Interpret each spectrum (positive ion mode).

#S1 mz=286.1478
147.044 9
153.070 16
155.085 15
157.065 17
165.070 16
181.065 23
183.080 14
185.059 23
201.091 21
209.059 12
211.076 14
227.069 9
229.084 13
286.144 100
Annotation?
Probably not a sample metabolite as such: calcium adduct ion, CaC16H24NO+. Confidence 0.60. Observed at 25 s.

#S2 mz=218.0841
106.066 16 C7H8N+ (loss of C5H4O3)
117.056 41
118.064 29 C8H8N+ (loss of C4H4O3)
120.081 16 C8H10N+ (loss of C4H2O3)
145.051 14
146.059 58 C9H8NO+ (loss of C3H4O2)
147.067 50
148.077 36 C9H10NO+ (loss of C3H2O2)
174.055 20 C10H8NO2+ (loss of C2H4O)
175.061 15
176.072 16
203.057 98
204.064 17 C11H10NO3+ (loss of CH2)
205.073 100
Identity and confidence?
C12H12NO3+; most likely C12H11NO3 as [M+H]+. No structure assigned. Confidence 0.78. Observed at 136 s.

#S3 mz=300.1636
155.084 44 C12H11+ (loss of C6H11NO3)
158.069 34
161.059 47 C10H9O2+ (loss of C8H13NO)
165.071 50 C13H9+ (loss of C5H13NO3)
181.065 48 C13H9O+ (loss of C5H13NO2)
187.076 43 C12H11O2+ (loss of C6H11NO)
199.074 85 C13H11O2+ (loss of C5H11NO)
213.095 34
215.107 100 C14H15O2+ (loss of C4H7NO)
223.076 36 C15H11O2+ (loss of C3H11NO)
225.090 71 C15H13O2+ (loss of C3H9NO)
243.101 45 C15H15O3+ (loss of C3H7N)
266.114 35 C17H16NO2+ (loss of CH6O)
282.151 40
Best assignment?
Tentatively Codeine, COc1ccc2c3c1OC1C(O)C=CC4C(C2)N(C)CCC341 or a related isomer (C18H21NO3, [M+H]+). Confidence 0.58. Observed at 81 s.
Candidates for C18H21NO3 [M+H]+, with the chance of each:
- Codeine, COc1ccc2c3c1OC1C(O)C=CC4C(C2)N(C)CCC341 (0.28)
- Pseudocodeine, COc1ccc2c3c1OC1C=CC(O)C4C(C2)N(C)CCC314 (0.11)
- other (0.61)

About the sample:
Species: Homo sapiens
Acquired on: maXis
Preparation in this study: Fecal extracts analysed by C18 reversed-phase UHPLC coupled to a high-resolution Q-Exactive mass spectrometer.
Run details: material: feces; clinical group: Crohn's disease
Data set: IBD Severity Part 2 Human Samples
Keywords: Human, IBD, Fecal, Serum
